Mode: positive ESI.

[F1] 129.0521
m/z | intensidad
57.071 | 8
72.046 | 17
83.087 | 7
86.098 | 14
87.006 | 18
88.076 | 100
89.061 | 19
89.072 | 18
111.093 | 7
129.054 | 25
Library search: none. No confident formula. Mass differences fit C3H6 to 87.006. Low-mass fragments fit 89.061 C4H9O2+, 57.071 C4H9+. Possible markers: 89.061 (polyethylene glycol unit). Retention time: 4.9 min.

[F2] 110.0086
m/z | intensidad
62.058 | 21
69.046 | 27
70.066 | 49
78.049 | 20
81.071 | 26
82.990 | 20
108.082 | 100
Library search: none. No confident formula. Retention time: 4.9 min.

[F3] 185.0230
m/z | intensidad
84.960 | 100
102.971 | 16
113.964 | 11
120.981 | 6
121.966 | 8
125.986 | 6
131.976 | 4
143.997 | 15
Reads as calcium adduct ion (CaC6H8N3Na+). Retention time: 4.9 min.

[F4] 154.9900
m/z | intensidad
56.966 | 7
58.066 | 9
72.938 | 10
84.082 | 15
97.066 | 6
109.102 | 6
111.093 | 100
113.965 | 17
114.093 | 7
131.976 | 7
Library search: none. No confident formula. Retention time: 4.9 min.

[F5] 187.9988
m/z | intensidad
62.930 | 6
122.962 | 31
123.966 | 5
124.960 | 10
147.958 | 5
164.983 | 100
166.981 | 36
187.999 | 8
Reads as inorganic or metal-containing ion. Retention time: 4.9 min.

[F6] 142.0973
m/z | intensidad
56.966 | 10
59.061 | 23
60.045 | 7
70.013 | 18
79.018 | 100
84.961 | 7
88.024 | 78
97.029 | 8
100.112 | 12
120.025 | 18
Ion C6H12N3O+, likely [M+H]+ of C6H11N3O; structure open. Some main peaks are unassigned, so the spectrum may be mixed. Retention time: 4.9 min.

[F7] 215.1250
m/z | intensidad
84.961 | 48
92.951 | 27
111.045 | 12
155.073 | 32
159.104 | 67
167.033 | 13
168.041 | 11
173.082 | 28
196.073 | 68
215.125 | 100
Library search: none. No confident formula. Retention time: 4.8 min.

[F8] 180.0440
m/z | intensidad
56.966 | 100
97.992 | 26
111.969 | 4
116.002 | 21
Reads as calcium adduct ion (CaC6H10N3O+). Retention time: 4.9 min.

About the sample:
Species named by the depositors: Law enforcement seizures, Powder
Material: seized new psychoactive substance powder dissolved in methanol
Extract: methanol
Project: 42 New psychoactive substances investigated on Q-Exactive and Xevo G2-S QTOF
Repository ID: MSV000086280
